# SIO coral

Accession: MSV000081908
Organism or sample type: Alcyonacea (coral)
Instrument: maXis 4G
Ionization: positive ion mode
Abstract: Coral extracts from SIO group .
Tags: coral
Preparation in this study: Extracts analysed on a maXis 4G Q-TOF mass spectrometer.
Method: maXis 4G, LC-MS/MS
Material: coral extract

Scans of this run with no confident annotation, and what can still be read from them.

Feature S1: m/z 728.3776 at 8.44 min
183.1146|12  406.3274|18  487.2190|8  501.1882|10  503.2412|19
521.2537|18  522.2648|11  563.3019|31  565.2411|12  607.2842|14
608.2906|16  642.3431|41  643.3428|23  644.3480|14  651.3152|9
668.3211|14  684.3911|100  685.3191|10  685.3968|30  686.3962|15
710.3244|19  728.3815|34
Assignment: Formula candidates: C36H59NO12P+ (score 0.45, explains 80%). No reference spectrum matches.

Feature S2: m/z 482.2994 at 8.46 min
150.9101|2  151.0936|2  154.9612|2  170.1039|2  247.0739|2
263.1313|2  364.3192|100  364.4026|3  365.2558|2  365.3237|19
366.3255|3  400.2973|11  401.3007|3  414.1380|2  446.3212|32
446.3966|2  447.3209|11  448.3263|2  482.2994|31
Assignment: Likely formula C25H46ClNO4 ([M+Na]+, ion C25H46ClNNaO4+). Confidence 0.77.
Chance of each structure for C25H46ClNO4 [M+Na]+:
  CCCCCCCCC(Cl)CCCCC=CCCC(=O)N(C)C(COC)COC(C)=O (in silico) (0.16)
  CCCCCCC(Cl)CCCCCCC=CCCC(=O)N(C)C(COC)COC(C)=O (in silico) (0.03)
  not listed (0.81)
Peak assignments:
  482.2994: C25H46ClNNaO4+ (precursor)
  446.3212: C25H45NNaO4+
  400.2973: C23H43ClNO2+

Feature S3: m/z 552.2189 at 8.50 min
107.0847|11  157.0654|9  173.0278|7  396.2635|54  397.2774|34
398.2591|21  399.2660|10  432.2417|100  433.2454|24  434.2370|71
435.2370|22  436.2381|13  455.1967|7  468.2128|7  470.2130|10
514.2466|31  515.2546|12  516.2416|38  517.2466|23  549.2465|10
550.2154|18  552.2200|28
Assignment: Neutral losses: HCl to 516.2416. Low-mass fragments fit 107.0847 C8H11+. No formula scored well. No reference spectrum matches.

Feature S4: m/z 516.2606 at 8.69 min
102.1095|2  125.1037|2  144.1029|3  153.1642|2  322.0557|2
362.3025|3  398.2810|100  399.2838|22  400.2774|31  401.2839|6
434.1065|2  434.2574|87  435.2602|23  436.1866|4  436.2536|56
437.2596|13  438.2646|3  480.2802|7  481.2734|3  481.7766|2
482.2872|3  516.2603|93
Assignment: Tentatively Columbamide F, COCC(COC(C)=O)N(C)C(=O)CCC=CCCCCC(Cl)CCCCCCCCCl or a related isomer (C25H45Cl2NO4, [M+Na]+). This ion alone may not settle the call. Confidence 0.51.
Peak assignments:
  516.2603: C25H45Cl2NNaO4+ (precursor)
  434.2574: C23H42Cl2NO2+
  398.2810: C23H41ClNO2+

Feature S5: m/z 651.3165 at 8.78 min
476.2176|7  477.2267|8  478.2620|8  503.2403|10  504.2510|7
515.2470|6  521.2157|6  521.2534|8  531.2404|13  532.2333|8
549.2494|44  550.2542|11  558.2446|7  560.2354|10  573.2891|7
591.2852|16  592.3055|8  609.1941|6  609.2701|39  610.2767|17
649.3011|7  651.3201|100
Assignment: Neutral losses: C3H6 to 609.2701. No formula scored well. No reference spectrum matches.

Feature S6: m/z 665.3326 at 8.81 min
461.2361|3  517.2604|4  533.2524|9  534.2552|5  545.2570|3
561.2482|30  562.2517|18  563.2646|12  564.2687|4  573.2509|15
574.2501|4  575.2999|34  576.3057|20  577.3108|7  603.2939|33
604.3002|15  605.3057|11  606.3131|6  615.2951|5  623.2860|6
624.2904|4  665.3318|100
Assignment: Likely formula C39H44N4O6 ([M+H]+, ion C39H45N4O6+). Likely class: Tetrapyrroles and derivatives. Confidence 0.77.
Peak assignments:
  665.3318: C39H45N4O6+ (precursor)
  624.2904: C36H40N4O6+•
  623.2860: C36H39N4O6+
  615.2951: C38H39N4O4+
  603.2939: C37H39N4O4+
  576.3057: C33H42N3O6+
  575.2999: C36H39N4O3+
  573.2509: C37H35NO5+•
  563.2646: C34H35N4O4+
  561.2482: C34H33N4O4+
  545.2570: C36H35NO4+•
  534.2552: C30H36N3O6+
  533.2524: C33H33N4O3+
  461.2361: C23H33N4O6+

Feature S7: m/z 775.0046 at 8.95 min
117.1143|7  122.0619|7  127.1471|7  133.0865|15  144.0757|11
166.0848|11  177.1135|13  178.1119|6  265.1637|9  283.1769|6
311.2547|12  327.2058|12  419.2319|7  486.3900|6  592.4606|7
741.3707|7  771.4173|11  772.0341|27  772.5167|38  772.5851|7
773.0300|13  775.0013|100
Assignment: Low-mass fragments fit 144.0757 C5H10N3O2+, 127.1471 C9H19+. No formula scored well. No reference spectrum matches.

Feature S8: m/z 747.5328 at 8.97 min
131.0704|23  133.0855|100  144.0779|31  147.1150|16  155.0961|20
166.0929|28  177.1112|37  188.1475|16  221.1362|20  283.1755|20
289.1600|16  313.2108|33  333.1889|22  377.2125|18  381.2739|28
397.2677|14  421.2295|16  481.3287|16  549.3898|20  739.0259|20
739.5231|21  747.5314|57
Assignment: Low-mass fragments fit 133.0855 C6H13O3+, 131.0704 C6H11O3+. Possible markers: 133.0855 (polyethylene glycol unit). No formula scored well. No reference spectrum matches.
